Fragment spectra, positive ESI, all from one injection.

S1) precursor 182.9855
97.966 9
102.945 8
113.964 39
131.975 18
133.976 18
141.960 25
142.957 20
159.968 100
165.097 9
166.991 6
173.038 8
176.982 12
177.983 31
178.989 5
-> Likely inorganic or metal-containing ion. Eluted at 153 s.

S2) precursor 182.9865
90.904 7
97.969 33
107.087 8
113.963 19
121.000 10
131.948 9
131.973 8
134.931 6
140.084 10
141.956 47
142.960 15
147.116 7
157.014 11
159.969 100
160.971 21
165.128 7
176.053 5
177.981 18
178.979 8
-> Likely inorganic or metal-containing ion. Eluted at 160 s.

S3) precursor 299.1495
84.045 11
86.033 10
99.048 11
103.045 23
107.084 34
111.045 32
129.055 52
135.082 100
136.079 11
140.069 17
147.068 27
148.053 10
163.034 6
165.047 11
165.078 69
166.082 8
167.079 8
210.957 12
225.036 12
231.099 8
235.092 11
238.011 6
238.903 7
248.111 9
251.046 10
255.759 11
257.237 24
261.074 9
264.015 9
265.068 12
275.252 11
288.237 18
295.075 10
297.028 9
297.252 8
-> Fragments with one fitting formula: 129.055 C6H9O3+, 111.045 C6H7O2+, 84.045 C4H6NO+. Formula: undetermined. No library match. Eluted at 162 s.

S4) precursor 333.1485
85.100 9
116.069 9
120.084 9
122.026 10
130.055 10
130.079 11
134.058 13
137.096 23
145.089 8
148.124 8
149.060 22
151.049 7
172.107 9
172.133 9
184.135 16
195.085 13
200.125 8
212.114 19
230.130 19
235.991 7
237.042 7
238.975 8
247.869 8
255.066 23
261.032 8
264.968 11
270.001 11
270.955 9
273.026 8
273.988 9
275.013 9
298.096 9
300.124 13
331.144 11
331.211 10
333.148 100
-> Fragments with one fitting formula: 137.096 C9H13O+. Formula: undetermined. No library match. Eluted at 162 s.

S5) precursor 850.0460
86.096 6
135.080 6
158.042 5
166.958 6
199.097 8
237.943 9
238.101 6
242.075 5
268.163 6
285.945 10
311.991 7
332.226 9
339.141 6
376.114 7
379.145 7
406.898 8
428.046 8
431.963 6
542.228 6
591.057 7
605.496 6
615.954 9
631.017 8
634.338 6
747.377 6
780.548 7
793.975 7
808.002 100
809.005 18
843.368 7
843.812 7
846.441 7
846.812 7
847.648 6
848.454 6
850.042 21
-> Mass differences fit C3H6 to 808.002. Fragments with one fitting formula: 86.096 C5H12N+. Formula: undetermined. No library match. Eluted at 162 s.

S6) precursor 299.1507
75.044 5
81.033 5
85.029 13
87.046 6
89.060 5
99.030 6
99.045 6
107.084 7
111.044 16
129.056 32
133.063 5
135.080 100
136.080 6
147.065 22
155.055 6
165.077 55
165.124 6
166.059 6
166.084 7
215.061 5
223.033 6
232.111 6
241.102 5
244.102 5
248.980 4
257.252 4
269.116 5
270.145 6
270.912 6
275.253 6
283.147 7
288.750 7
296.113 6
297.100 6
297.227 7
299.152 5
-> Best ion formula, uncertain: C15H23O6+. This spectrum alone may not be enough to confirm it. Eluted at 163 s.
Peak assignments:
- 75.044 C3H7O2+
- 81.033 C5H5O+
- 85.029 C4H5O2+
- 89.060 C4H9O2+
- 99.045 C5H7O2+
- 111.044 C6H7O2+ (loss of C9H16O4)
- 135.080 C9H11O+ (loss of C6H12O5)
- 147.065 C6H11O4+ (loss of C9H12O2)
- 155.055 C4H11O6+ (loss of C11H12)
- 165.077 C6H13O5+ (loss of C9H10O)
- 299.152 C15H23O6+ precursor

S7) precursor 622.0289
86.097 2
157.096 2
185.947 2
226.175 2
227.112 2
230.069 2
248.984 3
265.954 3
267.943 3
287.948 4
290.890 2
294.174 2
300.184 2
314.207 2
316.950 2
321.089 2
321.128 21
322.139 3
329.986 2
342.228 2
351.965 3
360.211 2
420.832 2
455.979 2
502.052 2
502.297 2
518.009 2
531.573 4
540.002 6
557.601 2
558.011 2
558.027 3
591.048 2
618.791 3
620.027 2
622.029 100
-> Mass differences fit CH2O2 + H2O to 558.011. Fragments with one fitting formula: 86.097 C5H12N+. Formula: undetermined. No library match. Eluted at 163 s.

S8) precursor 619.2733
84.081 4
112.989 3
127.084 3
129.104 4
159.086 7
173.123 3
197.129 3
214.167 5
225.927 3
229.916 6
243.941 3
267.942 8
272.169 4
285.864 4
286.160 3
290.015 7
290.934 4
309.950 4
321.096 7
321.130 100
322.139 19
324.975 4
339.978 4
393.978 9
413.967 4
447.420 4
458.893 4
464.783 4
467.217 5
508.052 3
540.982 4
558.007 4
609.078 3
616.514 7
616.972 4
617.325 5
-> Best ion formula, uncertain: C30H44NaO12+. Eluted at 165 s.
Peak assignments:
- 321.130 C15H22NaO6+
- 322.139 C15H23NaO6+•

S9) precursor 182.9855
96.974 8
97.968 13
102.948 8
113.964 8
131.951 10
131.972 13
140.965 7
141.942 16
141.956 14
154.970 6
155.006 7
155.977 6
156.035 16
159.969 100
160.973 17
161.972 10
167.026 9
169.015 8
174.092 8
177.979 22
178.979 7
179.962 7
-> Likely inorganic or metal-containing ion. Eluted at 169 s.

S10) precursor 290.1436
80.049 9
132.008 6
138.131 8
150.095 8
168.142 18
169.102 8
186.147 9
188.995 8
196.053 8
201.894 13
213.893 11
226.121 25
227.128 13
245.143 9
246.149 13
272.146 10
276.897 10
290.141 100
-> Fragments with one fitting formula: 169.102 C13H13+, 80.049 C5H6N+. Formula: undetermined. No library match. Eluted at 169 s.

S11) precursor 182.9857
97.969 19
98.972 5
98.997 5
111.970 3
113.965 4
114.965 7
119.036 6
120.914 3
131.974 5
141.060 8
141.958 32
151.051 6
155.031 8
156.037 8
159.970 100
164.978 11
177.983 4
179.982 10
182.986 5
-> Likely inorganic or metal-containing ion. Eluted at 177 s.

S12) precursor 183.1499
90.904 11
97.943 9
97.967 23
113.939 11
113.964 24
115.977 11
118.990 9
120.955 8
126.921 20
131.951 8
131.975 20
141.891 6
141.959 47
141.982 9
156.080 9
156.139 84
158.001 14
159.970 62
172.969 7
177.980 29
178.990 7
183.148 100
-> The ion is C10H19N2O+. This scan alone may not settle the call. Much of the strong signal is not assigned to this ion. Eluted at 181 s.

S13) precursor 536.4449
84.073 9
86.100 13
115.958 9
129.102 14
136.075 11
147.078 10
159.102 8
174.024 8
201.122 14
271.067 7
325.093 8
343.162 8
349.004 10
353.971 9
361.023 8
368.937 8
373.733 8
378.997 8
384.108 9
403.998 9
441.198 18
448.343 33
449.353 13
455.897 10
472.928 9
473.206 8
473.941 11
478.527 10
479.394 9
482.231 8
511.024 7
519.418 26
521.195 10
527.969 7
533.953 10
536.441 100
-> Best ion formula, uncertain: C31H58N3O4+. This scan alone may not settle the call. Eluted at 181 s.

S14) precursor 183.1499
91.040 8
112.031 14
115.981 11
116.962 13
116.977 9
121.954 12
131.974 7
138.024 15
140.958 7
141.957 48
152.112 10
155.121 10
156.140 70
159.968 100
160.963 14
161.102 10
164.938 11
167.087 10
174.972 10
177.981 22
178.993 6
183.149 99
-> The ion is C10H19N2O+. This scan alone may not settle the call. Much of the strong signal is not assigned to this ion. Eluted at 184 s.

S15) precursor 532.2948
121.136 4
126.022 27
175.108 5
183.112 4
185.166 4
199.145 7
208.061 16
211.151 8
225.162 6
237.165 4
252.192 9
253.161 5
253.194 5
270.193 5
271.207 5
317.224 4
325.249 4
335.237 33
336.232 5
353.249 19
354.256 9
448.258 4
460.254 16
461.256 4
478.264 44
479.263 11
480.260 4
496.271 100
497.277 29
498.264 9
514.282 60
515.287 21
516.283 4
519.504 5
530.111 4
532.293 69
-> C26H46NO8S+; most likely C26H45NO8S as [M+H]+. No structure assigned. This scan alone may not settle the call. Eluted at 186 s.
Peak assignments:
- 126.022 C2H8NO3S+
- 208.061 C10H10NO4+
- 211.151 C13H23S+
- 253.194 C19H25+
- 271.207 C19H27O+
- 335.237 C24H31O+ (loss of C2H15NO7S)
- 336.232 C23H30NO+ (loss of C3H16O7S)
- 353.249 C24H33O2+ (loss of C2H13NO6S)
- 460.254 C26H38NO4S+ (loss of H8O4)
- 478.264 C26H40NO5S+ (loss of 3 H2O)
- 496.271 C26H42NO6S+ (loss of 2 H2O)
- 514.282 C26H44NO7S+ (loss of H2O)
- 532.293 C26H46NO8S+ precursor

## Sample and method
Organism or sample type: Mus musculus
Instrument: Bruker impact HD (Q-TOF)
Run details: material: maternal small intestine; time: embryonic day 17.5
Project: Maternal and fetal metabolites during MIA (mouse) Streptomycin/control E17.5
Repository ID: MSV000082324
